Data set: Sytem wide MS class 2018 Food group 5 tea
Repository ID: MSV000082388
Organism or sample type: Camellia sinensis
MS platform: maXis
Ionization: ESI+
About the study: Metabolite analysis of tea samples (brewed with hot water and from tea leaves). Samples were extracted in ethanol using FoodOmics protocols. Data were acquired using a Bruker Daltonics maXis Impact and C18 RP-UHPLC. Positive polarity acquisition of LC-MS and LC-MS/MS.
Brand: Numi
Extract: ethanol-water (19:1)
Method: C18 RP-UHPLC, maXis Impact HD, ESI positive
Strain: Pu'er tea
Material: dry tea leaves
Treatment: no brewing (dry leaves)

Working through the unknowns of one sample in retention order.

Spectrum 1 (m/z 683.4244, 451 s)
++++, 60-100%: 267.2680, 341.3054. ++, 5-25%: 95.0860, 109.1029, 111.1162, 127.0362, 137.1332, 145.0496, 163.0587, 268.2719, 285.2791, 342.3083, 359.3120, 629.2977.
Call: Ion C33H63O14+, likely [M+H]+ of C33H62O14; structure open. Another ion of the same compound would help confirm this. Confidence 0.85.
Peak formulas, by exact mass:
95.0860: C7H11+
111.1162: C8H15+
137.1332: C10H17+
145.0496: C6H9O4+
267.2680: C18H35O+
285.2791: C18H37O2+
341.3054: C21H41O3+

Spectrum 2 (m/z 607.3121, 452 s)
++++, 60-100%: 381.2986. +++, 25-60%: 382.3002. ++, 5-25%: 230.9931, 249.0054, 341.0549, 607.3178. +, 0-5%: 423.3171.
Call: Probably SQMG 18:0, C27H52O11S, as [M+Na]+. Confidence 0.79.
Peak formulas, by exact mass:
249.0054: C8H9O7S+
341.0549: C11H17O10S+
607.3178: precursor

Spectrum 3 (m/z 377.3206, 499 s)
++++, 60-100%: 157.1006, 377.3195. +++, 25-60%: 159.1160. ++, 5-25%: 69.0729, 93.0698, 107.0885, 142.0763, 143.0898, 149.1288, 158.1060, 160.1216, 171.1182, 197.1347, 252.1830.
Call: Formula candidates: C28H41+ 0.56. Assuming C28H41+: fragments: 159.1160 C12H15+, 157.1006 C12H13+, 93.0698 C7H9+. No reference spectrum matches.

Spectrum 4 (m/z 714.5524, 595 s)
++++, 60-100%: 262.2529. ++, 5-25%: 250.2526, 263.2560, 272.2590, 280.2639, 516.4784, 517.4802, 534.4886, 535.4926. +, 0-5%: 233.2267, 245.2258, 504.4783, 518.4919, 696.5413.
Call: Tentatively the lipid HexCer 34:2;O3 (C40H75NO9, [M+H]+). Confidence 0.53.
Peak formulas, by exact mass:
250.2526: C17H32N+
262.2529: C18H32N+
272.2590: C16H34NO2+
280.2639: C18H34NO+
504.4783: C33H62NO2+
516.4784: C34H62NO2+
518.4919: C34H64NO2+
534.4886: C34H64NO3+
696.5413: C40H74NO8+ (H2O lost)

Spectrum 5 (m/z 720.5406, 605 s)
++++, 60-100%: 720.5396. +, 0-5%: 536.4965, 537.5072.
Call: Composition C40H75NNaO8+; not identified further. Another ion of the same compound would help confirm this.

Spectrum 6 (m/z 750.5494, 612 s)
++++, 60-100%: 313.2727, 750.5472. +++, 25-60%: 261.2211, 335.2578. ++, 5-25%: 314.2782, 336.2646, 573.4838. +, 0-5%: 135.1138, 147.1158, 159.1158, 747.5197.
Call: Probably HexCer 35:2;O3, C41H77NO9, as [M+Na]+. Another ion of the same compound would help confirm this. Confidence 0.86.
Peak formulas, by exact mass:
147.1158: C11H15+
159.1158: C12H15+
261.2211: C18H29O+
313.2727: C19H37O3+
335.2578: C21H35O3+
750.5472: precursor

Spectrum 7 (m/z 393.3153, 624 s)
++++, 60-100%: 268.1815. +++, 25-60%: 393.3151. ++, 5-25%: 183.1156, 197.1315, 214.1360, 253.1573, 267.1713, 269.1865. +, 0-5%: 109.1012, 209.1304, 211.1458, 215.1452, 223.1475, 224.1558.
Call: Formula candidates: C28H41O+ 0.77. Assuming C28H41O+: assigned ions: 253.1573 C18H21O+, 223.1475 C17H19+, 197.1315 C15H17+, 183.1156 C14H15+, 109.1012 C8H13+. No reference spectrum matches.

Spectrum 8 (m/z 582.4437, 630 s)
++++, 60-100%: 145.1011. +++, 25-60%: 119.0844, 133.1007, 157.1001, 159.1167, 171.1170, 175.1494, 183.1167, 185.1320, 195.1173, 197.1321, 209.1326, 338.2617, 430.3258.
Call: Small ions: 171.1170 C13H15+, 159.1167 C12H15+, 157.1001 C12H13+, 145.1011 C11H13+, 133.1007 C10H13+. Formula: undetermined. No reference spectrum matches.

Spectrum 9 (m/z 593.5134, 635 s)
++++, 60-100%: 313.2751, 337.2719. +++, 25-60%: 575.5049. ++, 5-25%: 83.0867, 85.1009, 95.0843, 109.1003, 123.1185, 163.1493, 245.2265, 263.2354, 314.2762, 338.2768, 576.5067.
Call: Best ion formula, uncertain: C37H69O5+.
Peak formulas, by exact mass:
85.1009: C6H13+
109.1003: C8H13+
245.2265: C18H29+
263.2354: C18H31O+
313.2751: C19H37O3+
337.2719: C21H37O3+
575.5049: C37H67O4+ (H2O lost)

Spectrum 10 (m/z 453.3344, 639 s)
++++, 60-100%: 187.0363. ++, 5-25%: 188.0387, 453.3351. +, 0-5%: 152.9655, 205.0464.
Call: Best ion formula, uncertain: C28H46NaO3+. Confidence 0.58.
Candidates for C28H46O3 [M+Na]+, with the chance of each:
Cc1c(O)cc2c(c1C=O)OC(C)(CCCC(C)CCCC(C)CCCC(C)C)CC2 (0.11)
Cc1cc(O)c(C=O)c2c1OC(C)(CCCC(C)CCCC(C)CCCC(C)C)CC2 (0.10)
CC(=O)c1c(O)ccc2c1OC(C)(CCCC(C)CCCC(C)CCCC(C)C)CC2 (0.06)
CC(=O)c1cc2c(cc1O)OC(C)(CCCC(C)CCCC(C)CCCC(C)C)CC2 (0.04)
not listed (0.69)
Peak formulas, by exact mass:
187.0363: C9H8NaO3+
453.3351: precursor

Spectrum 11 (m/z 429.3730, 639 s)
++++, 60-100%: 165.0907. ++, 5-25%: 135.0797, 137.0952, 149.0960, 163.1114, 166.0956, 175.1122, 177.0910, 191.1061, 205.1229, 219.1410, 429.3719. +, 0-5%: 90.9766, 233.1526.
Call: Best ion formula, uncertain: C29H49O2+. Confidence 0.58.
Candidates, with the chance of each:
Cc1c(C)c2c(c(C)c1O)C=CC(C)(CCCC(C)CCCC(C)CCCC(C)C)O2 as [M+H]+ (0.30)
Tocopherylquinone, CC1=C(C)C(=O)C(CCC(C)(O)CCCC(C)CCCC(C)CCCC(C)C)=C(C)C1=O as [M+H-H2O]+ (0.07)
not listed (0.63)
Peak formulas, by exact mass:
135.0797: C9H11O+
137.0952: C9H13O+
149.0960: C10H13O+
163.1114: C11H15O+
165.0907: C10H13O2+
175.1122: C12H15O+
177.0910: C11H13O2+
191.1061: C12H15O2+
205.1229: C13H17O2+
233.1526: C15H21O2+
429.3719: precursor

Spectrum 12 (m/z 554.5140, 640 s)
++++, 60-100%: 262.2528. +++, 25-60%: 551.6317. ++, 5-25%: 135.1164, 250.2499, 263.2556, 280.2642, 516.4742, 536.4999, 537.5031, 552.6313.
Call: Tentatively the lipid Cer 34:1;O3 (C34H67NO4, [M+H]+). Confidence 0.59.
Peak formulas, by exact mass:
135.1164: C10H15+
262.2528: C18H32N+
280.2642: C18H34NO+
536.4999: C34H66NO3+ (H2O lost)

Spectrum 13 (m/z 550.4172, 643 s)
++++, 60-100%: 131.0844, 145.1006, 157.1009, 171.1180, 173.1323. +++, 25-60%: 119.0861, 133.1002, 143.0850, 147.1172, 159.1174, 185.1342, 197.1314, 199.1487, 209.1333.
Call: Small ions: 173.1323 C13H17+, 159.1174 C12H15+, 157.1009 C12H13+, 147.1172 C11H15+, 145.1006 C11H13+, 143.0850 C11H11+, 133.1002 C10H13+, 119.0861 C9H11+. Formula: undetermined. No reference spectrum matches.

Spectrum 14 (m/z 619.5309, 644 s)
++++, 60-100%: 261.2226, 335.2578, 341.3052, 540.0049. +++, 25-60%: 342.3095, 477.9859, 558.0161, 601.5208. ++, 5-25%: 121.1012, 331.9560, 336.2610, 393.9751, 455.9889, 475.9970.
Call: Composition C39H71O5+; not identified further. This scan alone may not settle the call.

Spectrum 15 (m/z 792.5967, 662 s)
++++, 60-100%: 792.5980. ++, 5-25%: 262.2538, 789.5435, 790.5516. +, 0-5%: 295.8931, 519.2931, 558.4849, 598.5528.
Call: Tentatively the lipid HexCer 38:2;O3 (C44H83NO9, [M+Na]+).

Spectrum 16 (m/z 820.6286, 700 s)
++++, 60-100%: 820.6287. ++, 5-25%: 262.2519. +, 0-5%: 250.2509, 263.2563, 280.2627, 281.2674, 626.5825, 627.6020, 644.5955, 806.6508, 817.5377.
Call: Best ion formula, uncertain: C48H86NO9+. Confidence 0.61.
Peak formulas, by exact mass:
262.2519: C18H32N+
280.2627: C18H34NO+
644.5955: C42H78NO3+
820.6287: precursor

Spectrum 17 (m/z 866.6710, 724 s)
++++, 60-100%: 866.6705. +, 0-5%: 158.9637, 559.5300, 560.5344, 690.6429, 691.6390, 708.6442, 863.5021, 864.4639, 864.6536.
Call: Composition C48H93NNaO10+; not identified further. Another ion of the same compound would help confirm this.

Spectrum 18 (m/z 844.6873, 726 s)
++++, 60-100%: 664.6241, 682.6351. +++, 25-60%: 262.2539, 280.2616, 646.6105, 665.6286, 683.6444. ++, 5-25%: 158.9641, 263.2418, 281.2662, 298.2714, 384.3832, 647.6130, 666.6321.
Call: Ion C48H94NO10+, likely [M+H]+ of C48H93NO10; structure open. Class: Sphingolipids. Confidence 0.90.
Peak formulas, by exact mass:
262.2539: C18H32N+
280.2616: C18H34NO+
384.3832: C24H50NO2+
646.6105: C42H80NO3+
664.6241: C42H82NO4+
682.6351: C42H84NO5+

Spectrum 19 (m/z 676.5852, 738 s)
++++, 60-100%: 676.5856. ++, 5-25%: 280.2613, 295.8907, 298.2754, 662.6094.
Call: Tentatively the lipid Cer 40:1;O4 (C40H79NO5, [M+Na]+). Confidence 0.65.
Peak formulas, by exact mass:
298.2754: C18H36NO2+
676.5856: precursor

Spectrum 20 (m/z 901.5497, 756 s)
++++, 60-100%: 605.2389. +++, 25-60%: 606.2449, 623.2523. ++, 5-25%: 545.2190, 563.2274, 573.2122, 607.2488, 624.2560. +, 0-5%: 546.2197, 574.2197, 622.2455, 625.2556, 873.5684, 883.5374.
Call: [M+H]+ of C55H72N4O7; a weak lead is C=Cc1c(C)c2cc3nc(c4c5[nH]c(cc6nc(cc1[nH]2)C(C=O)=C6CC)c(C)c5C(=O)C4(O)C(=O)OC)C(CCC(=O)OCC=C(C)CCCC(C)CCCC(C)CCCC(C)C)C3C or something close to it. Confidence 0.52.
Candidates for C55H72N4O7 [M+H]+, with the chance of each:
C=Cc1c(C)c2cc3nc(c4c5[nH]c(cc6nc(cc1[nH]2)C(C=O)=C6CC)c(C)c5C(=O)C4(O)C(=O)OC)C(CCC(=O)OCC=C(C)CCCC(C)CCCC(C)CCCC(C)C)C3C (0.52)
not listed (0.48)
Peak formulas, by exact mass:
545.2190: C33H29N4O4+
563.2274: C33H31N4O5+
573.2122: C34H29N4O5+
574.2197: C36H32NO6+
605.2389: C35H33N4O6+
623.2523: C35H35N4O7+
624.2560: C35H36N4O7+•

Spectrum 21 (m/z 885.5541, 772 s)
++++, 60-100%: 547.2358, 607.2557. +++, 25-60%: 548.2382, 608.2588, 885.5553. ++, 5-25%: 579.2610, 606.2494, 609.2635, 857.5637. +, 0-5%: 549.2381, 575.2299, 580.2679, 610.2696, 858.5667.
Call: Ion C55H73N4O6+, likely [M+H]+ of C55H72N4O6; structure open. Confidence 0.90.
Candidates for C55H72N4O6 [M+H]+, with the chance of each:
C=CC1=C(C)C2=NC1=CC1=NC(=C(CC)C1=CO)C=c1[nH]c3c(c1C)C(=O)C(C(=O)OC)C=3C1=NC(=C2)C(C)C1CCC(=O)OCC=C(C)CCCC(C)CCCC(C)CCCC(C)C (0.30)
C=CC1=C(C)C2=NC1=CC1=NC(=CC3=NC4=C(C5=NC(=C2)C(C)C5CCC(=O)OCC=C(C)CCCC(C)CCCC(C)CCCC(C)C)C(O)(C(=O)OC)C(=O)C4=C3C)C(CC)=C1C (0.07)
C=CC1=C2C=C3N=C(C=c4[nH]c5c(c4C)C(=O)C(C(=O)OC)C=5C4=NC(=CC(=N2)C1=CO)C(C)C4CCC(=O)OCC=C(C)CCCC(C)CCCC(C)CCCC(C)C)C(CC)=C3C (0.04)
not listed (0.59)
Peak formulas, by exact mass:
547.2358: C33H31N4O4+
579.2610: C34H35N4O5+
606.2494: C35H34N4O6+•
607.2557: C35H35N4O6+
885.5553: precursor

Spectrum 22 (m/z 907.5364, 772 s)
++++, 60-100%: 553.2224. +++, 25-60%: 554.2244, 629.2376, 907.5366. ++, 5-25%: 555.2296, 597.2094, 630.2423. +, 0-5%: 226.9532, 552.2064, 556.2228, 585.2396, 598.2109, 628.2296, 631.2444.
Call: Best ion formula, uncertain: C55H72N4NaO6+. Confidence 0.51.
Candidates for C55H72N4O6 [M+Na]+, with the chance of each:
Pheophytin-b, C=Cc1c(C)c2cc3nc(c4c5[nH]c(cc6nc(cc1[nH]2)C(C=O)=C6CC)c(C)c5C(=O)C4C(=O)OC)C(CCC(=O)OCC=C(C)CCCC(C)CCCC(C)CCCC(C)C)C3C (0.13)
not listed (0.87)
Peak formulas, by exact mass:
597.2094: C34H30N4NaO5+
907.5366: precursor
